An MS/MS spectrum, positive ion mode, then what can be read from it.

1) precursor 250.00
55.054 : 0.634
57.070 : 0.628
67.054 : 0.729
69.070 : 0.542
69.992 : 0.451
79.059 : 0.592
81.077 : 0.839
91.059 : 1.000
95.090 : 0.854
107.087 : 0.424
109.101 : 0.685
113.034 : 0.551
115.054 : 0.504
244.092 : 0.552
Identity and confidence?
Likely siloxane background ion. This scan alone may not settle the call. RT 16.4 min.

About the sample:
Species named by the depositors: Air samples (PM2.5)
Mass spectrometer: Q Exactive HF-X
Run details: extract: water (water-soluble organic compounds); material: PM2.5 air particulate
Title: MCOH LC-Orbitrap HRMS ESI+ WSOC Dataset
Accession: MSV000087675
